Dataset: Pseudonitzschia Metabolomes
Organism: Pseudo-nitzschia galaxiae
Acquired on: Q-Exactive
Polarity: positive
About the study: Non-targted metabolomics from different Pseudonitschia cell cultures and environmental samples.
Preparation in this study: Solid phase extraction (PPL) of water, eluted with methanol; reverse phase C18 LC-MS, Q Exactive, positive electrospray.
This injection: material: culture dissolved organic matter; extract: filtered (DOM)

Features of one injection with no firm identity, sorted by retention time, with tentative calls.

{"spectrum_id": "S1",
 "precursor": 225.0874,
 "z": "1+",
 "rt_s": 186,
 "msms": {"225.088": [100, "C10H13N2O4+ precursor"],"207.077": [35, "C10H11N2O3+ (H2O lost)"],"163.112": 29,"161.071": [16, "C9H9N2O+ (CH2O2 + H2O lost)"],"125.060": [13, "C7H9O2+ (C3H4N2O2 lost)"],"164.071": [13, "C9H10NO2+ (CH3NO2 lost)"],"179.082": [13, "C9H11N2O2+ (CH2O2 lost)"],"151.076": [9, "C9H11O2+ (CH2N2O2 lost)"],"208.061": [8, "C10H10NO4+ (NH3 lost)"],"98.097": 8}}
Result: C10H13N2O4+; most likely C10H12N2O4 as [M+H]+. No structure assigned.

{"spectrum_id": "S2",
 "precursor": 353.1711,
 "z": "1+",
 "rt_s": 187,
 "msms": {"353.172": [100, "C17H25N2O6+ precursor"],"219.114": [23, "C12H15N2O2+ (C5H10O4 lost)"],"335.121": 6,"289.109": 3,"317.107": 3,"307.125": 2,"335.158": 2,"321.107": 2,"291.132": 2,"159.080": [1, "C11H11O+ (C6H14N2O5 lost)"]}}
Result: C17H25N2O6+; most likely C17H24N2O6 as [M+H]+. No structure assigned. A better scan would help confirm this.

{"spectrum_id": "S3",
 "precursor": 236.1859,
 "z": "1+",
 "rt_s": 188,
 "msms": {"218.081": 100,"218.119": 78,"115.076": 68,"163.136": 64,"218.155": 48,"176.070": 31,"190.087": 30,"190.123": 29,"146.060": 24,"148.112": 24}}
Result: Tentative composition C11H26NO4+. A better scan would help confirm this.

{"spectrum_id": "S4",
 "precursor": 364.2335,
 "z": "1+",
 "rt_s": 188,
 "msms": {"346.223": [100, "C17H32NO6+ (H2O lost)"],"102.055": [56, "C4H8NO2+"],"120.066": [20, "C4H10NO3+"],"328.212": [15, "C17H30NO5+ (2 H2O lost)"],"147.117": 4,"93.070": 3,"105.070": 3,"133.101": 3}}
Result: Tentative composition C17H34NO7+.

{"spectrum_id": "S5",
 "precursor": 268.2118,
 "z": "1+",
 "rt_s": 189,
 "msms": {"223.154": [100, "C10H23O5+ (C2H7N lost)"],"89.060": [59, "C4H9O2+ (C8H21NO3 lost)"],"103.076": [32, "C5H11O2+ (C7H19NO3 lost)"],"147.102": [25, "C7H15O3+ (C5H15NO2 lost)"],"165.112": [17, "C7H17O4+ (C5H13NO lost)"],"107.070": [9, "C4H11O3+ (C8H19NO2 lost)"],"161.118": 9,"250.107": 7,"117.091": [7, "C6H13O2+ (C6H17NO3 lost)"],"205.144": [6, "C10H21O4+ (C2H9NO lost)"]}}
Result: C12H30NO5+; most likely C12H26O5 as [M+NH4]+. No structure assigned.

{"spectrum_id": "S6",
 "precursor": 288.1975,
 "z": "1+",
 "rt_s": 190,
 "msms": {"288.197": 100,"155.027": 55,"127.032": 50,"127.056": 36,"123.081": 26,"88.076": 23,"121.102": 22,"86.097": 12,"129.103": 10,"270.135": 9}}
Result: Low-mass fragments fit 123.081 C8H11O+, 121.102 C9H13+, 88.076 C4H10NO+, 86.097 C5H12N+. Possible markers: 86.097 (leucine or isoleucine immonium).

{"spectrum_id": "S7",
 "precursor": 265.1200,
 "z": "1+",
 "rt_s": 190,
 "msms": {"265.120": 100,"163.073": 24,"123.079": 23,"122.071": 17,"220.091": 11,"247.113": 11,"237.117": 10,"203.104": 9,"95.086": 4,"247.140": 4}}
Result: Low-mass fragments fit 122.071 C6H8N3+, 95.086 C7H11+. Candidate ion formulas, none certain: C14H13N6+, score 0.15.

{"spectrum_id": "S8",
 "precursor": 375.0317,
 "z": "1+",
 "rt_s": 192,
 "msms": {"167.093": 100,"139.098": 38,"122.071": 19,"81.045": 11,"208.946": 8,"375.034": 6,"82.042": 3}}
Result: Low-mass fragments fit 167.093 C7H11N4O+, 139.098 C6H11N4+, 122.071 C6H8N3+, 81.045 C4H5N2+. Candidate ion formulas, none certain: C9H13N4NaO9P+, score 0.50; C16H12ClN4O3S+, score 0.13.

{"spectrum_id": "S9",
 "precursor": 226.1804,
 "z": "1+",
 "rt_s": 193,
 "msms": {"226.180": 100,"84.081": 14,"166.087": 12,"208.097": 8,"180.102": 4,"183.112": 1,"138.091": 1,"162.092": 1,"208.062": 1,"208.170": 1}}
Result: Tentative composition C13H24NO2+. This spectrum alone may not be enough to confirm it.

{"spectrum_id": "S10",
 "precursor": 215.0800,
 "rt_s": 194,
 "msms": {"169.076": [100, "C11H9N2+ (CH2O2 lost)"],"215.082": [85, "C12H11N2O2+ precursor"],"109.065": 5,"123.081": 3}}
Result: C12H11N2O2+; most likely C12H10N2O2 as [M+H]+. No structure assigned.

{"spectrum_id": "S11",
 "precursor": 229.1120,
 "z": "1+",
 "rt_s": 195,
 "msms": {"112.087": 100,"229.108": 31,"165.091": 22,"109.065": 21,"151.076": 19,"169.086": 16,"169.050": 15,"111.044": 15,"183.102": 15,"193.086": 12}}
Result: Low-mass fragments fit 112.087 C5H10N3+, 109.065 C7H9O+.

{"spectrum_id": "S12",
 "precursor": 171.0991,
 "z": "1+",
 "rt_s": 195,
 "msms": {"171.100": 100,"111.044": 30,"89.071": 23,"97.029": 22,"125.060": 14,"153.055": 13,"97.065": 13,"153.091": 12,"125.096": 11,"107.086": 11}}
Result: Low-mass fragments fit 125.060 C7H9O2+, 111.044 C6H7O2+, 97.065 C6H9O+, 97.029 C5H5O2+.

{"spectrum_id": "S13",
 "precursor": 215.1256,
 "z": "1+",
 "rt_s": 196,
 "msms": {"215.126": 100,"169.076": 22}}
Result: The ion is C9H20NaO4+. Another ion of the same compound would help confirm this.

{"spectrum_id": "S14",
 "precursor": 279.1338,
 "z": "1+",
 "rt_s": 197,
 "msms": {"147.092": [100, "C9H11N2+ (C5H8O4 lost)"],"247.108": [26, "C13H15N2O3+ (CH4O lost)"],"203.118": [11, "C12H15N2O+ (C2H4O3 lost)"],"279.134": [10, "C14H19N2O4+ precursor"]}}
Result: [M+H]+ of C14H18N2O4; best candidate, uncertain: alpha-ribazole, Cc1cc2ncn(C3OC(CO)C(O)C3O)c2cc1C.
Ranked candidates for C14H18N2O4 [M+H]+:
  alpha-ribazole, Cc1cc2ncn(C3OC(CO)C(O)C3O)c2cc1C 69%
  something else 31%

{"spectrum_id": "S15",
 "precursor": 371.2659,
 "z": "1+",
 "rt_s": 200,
 "msms": {"210.149": [100, "C12H20NO2+ (C6H15N3O2 lost)"],"354.240": [34, "C18H32N3O4+ (NH3 lost)"],"337.212": 30,"182.154": [24, "C11H20NO+ (C7H15N3O3 lost)"],"371.266": [24, "C18H35N4O4+ precursor"],"227.176": [22, "C12H23N2O2+ from *CCCCCCNC(=O)CCCCC(N)=O"],"244.202": [18, "C12H26N3O2+ from *NCCCCCCNC(=O)CCCCC(N)=O"],"128.071": [16, "C6H10NO2+ from *C(=O)CCCCC(N)=O"],"100.112": [14, "C6H14N+"],"336.228": [9, "C18H30N3O3+ (H2O + NH3 lost)"]}}
Result: [M+H]+ of C18H34N4O4, probably N'-[6-[(6-amino-6-oxohexanoyl)amino]hexyl]hexanediamide, NC(=O)CCCCC(=O)NCCCCCCNC(=O)CCCCC(N)=O.
Ranked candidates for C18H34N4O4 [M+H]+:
  N'-[6-[(6-amino-6-oxohexanoyl)amino]hexyl]hexanediamide, NC(=O)CCCCC(=O)NCCCCCCNC(=O)CCCCC(N)=O 76%
  something else 24%

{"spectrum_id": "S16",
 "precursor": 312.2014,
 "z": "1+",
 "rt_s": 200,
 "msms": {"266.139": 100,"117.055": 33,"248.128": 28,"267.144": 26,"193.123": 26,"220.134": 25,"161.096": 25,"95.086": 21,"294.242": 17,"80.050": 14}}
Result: C13H30NO7+; most likely C13H26O7 as [M+NH4]+. No structure assigned.

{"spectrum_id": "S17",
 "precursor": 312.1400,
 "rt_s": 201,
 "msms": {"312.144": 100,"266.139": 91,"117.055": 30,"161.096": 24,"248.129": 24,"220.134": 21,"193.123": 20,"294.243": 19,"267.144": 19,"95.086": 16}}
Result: Low-mass fragments fit 117.055 C5H9O3+, 95.086 C7H11+.

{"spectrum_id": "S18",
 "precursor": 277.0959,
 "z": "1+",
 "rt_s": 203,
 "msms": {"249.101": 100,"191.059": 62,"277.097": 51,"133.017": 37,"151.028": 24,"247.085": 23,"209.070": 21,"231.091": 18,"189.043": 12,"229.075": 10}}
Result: Reads as calcium adduct ion (CaC10H21O6+).

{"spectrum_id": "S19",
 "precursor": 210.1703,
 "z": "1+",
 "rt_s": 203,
 "msms": {"117.091": [100, "C6H13O2+ (C3H11NO2 lost)"],"193.144": [38, "C9H21O4+ (NH3 lost)"],"192.101": 8,"175.133": [8, "C9H19O3+ (H2O + NH3 lost)"],"150.092": 7,"164.107": 7,"178.087": 7,"99.081": [7, "C6H11O+ (C3H13NO3 lost)"],"136.076": 6,"192.065": 4}}
Result: C9H24NO4+; most likely C9H20O4 as [M+NH4]+. No structure assigned. A better scan would help confirm this.

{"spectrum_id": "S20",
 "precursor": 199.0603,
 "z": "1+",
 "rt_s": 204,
 "msms": {"139.039": [100, "C7H7O3+ (C2H4O2 lost)"],"125.003": 38,"185.045": [30, "C8H9O5+ (CH2 lost)"],"111.044": [28, "C6H7O2+ (C3H4O3 lost)"],"135.081": 27,"153.055": [23, "C8H9O3+ (CH2O2 lost)"],"158.003": 20,"83.049": [18, "C5H7O+ (C4H4O4 lost)"],"125.060": [17, "C7H9O2+ (C2H2O3 lost)"],"93.070": [17, "C7H9+ (C2H2O5 lost)"]}}
Result: C9H11O5+; most likely C9H10O5 as [M+H]+. No structure assigned.

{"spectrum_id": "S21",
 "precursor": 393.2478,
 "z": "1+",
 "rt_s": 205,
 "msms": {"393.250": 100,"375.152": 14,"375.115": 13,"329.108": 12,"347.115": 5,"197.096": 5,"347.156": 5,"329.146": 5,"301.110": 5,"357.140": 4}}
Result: The ion is C18H34N4NaO4+. Another ion of the same compound would help confirm this.

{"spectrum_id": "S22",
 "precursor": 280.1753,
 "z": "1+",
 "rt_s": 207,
 "msms": {"88.076": 100,"217.108": [21, "C10H17O5+ (C2H9NO lost)"],"234.036": 21,"262.108": 20,"248.111": 12,"262.145": 11,"181.098": 10,"173.082": 10,"233.033": 10,"164.091": 10}}
Result: Tentative composition C12H26NO6+. This spectrum alone may not be enough to confirm it.

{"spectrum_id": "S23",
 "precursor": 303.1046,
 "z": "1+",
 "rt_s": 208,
 "msms": {"303.105": [100, "C11H20NaO8+ precursor"],"217.105": [17, "C8H18NaO5+ (C3H2O3 lost)"],"245.100": [13, "C9H18NaO6+ (C2H2O2 lost)"],"271.108": 4,"285.087": 3,"285.122": 1,"271.072": 1,"97.065": 1}}
Result: Tentative composition C11H20NaO8+. Another ion of the same compound would help confirm this.

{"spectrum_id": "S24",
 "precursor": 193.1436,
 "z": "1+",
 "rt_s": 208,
 "msms": {"117.091": [100, "C6H13O2+ (C3H8O2 lost)"],"147.081": 19,"105.070": [13, "C8H9+ (CH12O4 lost)"],"133.101": 12,"175.074": 12,"151.086": 12,"95.049": [12, "C6H7O+ (C3H14O3 lost)"],"99.081": [12, "C6H11O+ (C3H10O3 lost)"],"175.112": 11,"135.081": 11}}
Result: C9H21O4+; most likely C9H20O4 as [M+H]+. No structure assigned.

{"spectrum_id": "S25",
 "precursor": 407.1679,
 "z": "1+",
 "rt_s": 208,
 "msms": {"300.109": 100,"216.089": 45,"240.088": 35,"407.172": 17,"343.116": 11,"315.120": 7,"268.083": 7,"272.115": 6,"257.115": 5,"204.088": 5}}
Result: Unknown.

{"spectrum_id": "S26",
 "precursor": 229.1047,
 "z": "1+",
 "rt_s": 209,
 "msms": {"229.105": [100, "C9H18NaO5+ precursor"],"193.086": 19,"123.081": [18, "C8H11O+ (CH7NaO4 lost)"],"165.091": 16,"151.076": [13, "C9H11O2+ (H7NaO3 lost)"],"211.097": 9,"147.081": 8,"169.086": [7, "C9H13O3+ (H5NaO2 lost)"],"119.086": [6, "C9H11+ (H7NaO5 lost)"],"175.076": 6}}
Result: Tentative composition C9H18NaO5+.

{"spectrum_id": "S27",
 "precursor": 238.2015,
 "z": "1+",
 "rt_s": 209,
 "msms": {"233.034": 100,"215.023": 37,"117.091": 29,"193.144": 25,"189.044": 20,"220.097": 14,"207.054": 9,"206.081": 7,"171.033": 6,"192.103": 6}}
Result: Tentative composition C11H28NO4+. Some main peaks are unassigned, so the spectrum may be mixed.

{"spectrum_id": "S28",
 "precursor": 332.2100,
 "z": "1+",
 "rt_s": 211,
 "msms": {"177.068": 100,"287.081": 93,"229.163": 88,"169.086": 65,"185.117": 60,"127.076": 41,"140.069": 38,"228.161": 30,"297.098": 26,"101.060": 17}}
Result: Low-mass fragments fit 127.076 C7H11O2+, 101.060 C5H9O2+.

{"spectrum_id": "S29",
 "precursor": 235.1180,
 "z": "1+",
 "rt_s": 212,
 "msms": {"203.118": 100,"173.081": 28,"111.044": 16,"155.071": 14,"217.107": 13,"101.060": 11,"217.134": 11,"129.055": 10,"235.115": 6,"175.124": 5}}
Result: C10H19O6+; most likely C10H18O6 as [M+H]+. No structure assigned.

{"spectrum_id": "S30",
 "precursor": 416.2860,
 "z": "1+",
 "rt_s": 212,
 "msms": {"89.060": [100, "C4H9O2+"],"133.086": [95, "C6H13O3+"],"371.228": [62, "C16H35O9+ (C2H7N lost)"],"177.113": [36, "C8H17O4+"],"416.287": [11, "C18H42NO9+ precursor"],"283.175": [6, "C12H27O7+ (C6H15NO2 lost)"],"221.139": [6, "C10H21O5+ (C8H21NO4 lost)"],"327.202": [5, "C14H31O8+ (C4H11NO lost)"],"87.044": 4,"239.149": 4}}
Result: C18H42NO9+; most likely C18H38O9 as [M+NH4]+. No structure assigned. Likely class: Organooxygen compounds.
Ranked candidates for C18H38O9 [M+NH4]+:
  3,6,9,12,15,18,21,24-octaoxahexacosan-1-ol, CCOCCOCCOCCOCCOCCOCCOCCOCCO 41%
  something else 59%
